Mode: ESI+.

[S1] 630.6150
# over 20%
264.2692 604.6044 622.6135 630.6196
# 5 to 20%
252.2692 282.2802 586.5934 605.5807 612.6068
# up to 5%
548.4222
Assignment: Composition C42H80NO2+; not identified further. Likely class: Sphingolipids. A better scan would help confirm this. (p = 0.92). RT = 507 s

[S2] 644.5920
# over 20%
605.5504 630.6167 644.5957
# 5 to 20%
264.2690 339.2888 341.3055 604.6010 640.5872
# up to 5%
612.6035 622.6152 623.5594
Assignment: Ion formula probably C40H79NNaO3+. RT = 507 s

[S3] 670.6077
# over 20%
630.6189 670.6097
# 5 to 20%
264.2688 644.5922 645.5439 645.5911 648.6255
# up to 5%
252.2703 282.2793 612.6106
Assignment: Tentatively the lipid Cer 42:2;O2 (C42H81NO3, [M+Na]+). (p = 0.56). RT = 508 s

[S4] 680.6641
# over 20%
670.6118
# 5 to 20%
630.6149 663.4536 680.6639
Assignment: Likely inorganic or metal-containing ion. (p = 0.80). RT = 508 s

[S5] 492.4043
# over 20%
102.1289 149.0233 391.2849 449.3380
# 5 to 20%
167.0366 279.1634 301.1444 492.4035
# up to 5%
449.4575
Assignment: Ion formula probably C30H54NO4+. A better scan would help confirm this. (p = 0.85). RT = 512 s

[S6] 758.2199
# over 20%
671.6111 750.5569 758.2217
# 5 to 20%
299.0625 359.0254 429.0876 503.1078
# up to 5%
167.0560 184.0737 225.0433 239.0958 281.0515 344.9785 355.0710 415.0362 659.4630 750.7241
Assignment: Likely siloxane background ion. (p = 0.95). RT = 513 s

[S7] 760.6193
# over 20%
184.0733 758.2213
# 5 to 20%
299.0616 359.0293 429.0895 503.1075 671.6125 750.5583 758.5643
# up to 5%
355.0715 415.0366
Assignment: Assigned ions: 671.6125 C41H84O4P+, 184.0733 C5H15NO4P+. Ion formula probably C43H87NO7P+. RT = 514 s

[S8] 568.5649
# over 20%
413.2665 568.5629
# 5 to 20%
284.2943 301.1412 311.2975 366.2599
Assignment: Ion formula probably C36H74NO3+. Some main peaks are unassigned, so the spectrum may be mixed. RT = 515 s

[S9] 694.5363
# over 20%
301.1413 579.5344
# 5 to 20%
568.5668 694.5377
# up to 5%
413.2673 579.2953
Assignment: Fragment formulas: 568.5668 C36H74NO3+, 301.1413 C11H26O7P+. Composition C37H77NO8P+; not identified further. RT = 515 s

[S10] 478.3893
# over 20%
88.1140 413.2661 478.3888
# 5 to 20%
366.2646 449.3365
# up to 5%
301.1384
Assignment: Ion formula probably C29H52NO4+. A better scan would help confirm this. Some main peaks are unassigned, so the spectrum may be mixed. RT = 526 s

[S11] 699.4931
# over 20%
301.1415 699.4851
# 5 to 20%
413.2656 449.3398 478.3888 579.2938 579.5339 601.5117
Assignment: Peaks explained: 579.5339 C35H72NaO4+, 449.3398 C24H50O5P+, 413.2656 C19H42O7P+. Likely the lipid PA 34:0 (C37H73O8P, [M+Na]+). (p = 0.70). RT = 526 s

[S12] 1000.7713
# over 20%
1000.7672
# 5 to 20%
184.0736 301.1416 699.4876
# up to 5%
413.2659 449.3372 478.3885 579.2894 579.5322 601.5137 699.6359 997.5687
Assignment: Likely the lipid PC 52:7 (C60H106NO8P, [M+H]+). (p = 0.74). RT = 526 s

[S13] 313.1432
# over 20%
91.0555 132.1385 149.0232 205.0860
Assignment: [M+H]+ of C19H20O4; probably Benzyl butyl phthalate, CCCCOC(=O)c1ccccc1C(=O)OCc1ccccc1 or a near isomer. Likely class: Benzene and substituted derivatives. (p = 0.79). RT = 528 s.
Possible structures for C19H20O4 [M+H]+ (probability): Benzyl butyl phthalate, CCCCOC(=O)c1ccccc1C(=O)OCc1ccccc1: 0.44; other: 0.56

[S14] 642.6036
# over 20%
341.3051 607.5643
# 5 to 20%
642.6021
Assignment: Main product ions: 607.5643 C39H75O4+, 341.3051 C21H41O3+. Ion formula probably C39H80NO5+. RT = 528 s

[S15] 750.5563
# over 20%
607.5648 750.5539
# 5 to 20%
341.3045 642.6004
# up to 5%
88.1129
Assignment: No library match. Tentative formulas, best first: C40H82NO7P2+, score 0.17. RT = 529 s

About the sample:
Organism or sample type: Mus musculus
Sex: male
Time: 1 year old
Material: retinal tissue
Method: QTOF positive mode
Data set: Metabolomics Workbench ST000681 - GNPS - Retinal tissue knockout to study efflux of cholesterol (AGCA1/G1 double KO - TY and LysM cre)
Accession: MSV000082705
